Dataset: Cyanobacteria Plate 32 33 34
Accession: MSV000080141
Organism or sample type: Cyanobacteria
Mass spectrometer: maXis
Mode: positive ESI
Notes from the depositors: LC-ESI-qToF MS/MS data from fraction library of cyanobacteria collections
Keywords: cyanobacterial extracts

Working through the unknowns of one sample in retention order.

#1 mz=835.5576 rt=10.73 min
	381.266 11 <C22H37O5+>
	382.267 3
	421.329 8 <C26H45O4+>
	435.345 5 <C27H47O4+>
	495.281 2 <C23H43O11+>
	835.556 100 <precursor>
Result: Ion formula probably C47H79O12+. Confidence 0.52.

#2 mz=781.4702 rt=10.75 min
	381.262 15
	382.266 5
	421.332 8 <C26H45O4+>
	709.421 4
	777.461 5
	781.471 100 <precursor>
Result: Ion formula probably C40H70NaO13+. Confidence 0.51.

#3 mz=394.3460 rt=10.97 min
	134.097 12 <C9H12N+>
	135.099 4
	251.044 4
	252.049 8
	322.253 5 <C23H32N+>
	323.262 6 <C23H33N+•>
	394.345 100 <precursor>
Result: Tentatively DODPA, CC(C)(C)CC(C)(C)c1ccc(Nc2ccc(C(C)(C)CC(C)(C)C)cc2)cc1 (C28H43N, [M+H]+). Likely class: Benzene and substituted derivatives. Confidence 0.67.
Possible structures for C28H43N [M+H]+ (probability): 0.67 DODPA, CC(C)(C)CC(C)(C)c1ccc(Nc2ccc(C(C)(C)CC(C)(C)C)cc2)cc1; 0.12 CCCCCC(C)(C)c1ccc(Nc2ccc(C(C)(C)CCCCC)cc2)cc1; 0.04 CCC(C)(C)C(C)(C)c1ccc(Nc2ccc(C(C)(C)C(C)(C)CC)cc2)cc1; 0.17 none of these

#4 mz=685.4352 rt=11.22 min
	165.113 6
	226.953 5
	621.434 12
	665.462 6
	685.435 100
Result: Ion formula probably C42H63NaO4P+. This ion alone may not settle the call.

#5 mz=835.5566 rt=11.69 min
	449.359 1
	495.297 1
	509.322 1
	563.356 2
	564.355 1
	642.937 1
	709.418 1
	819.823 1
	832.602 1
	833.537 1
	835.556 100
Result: Ion formula probably C45H80NaO12+. This ion alone may not settle the call.
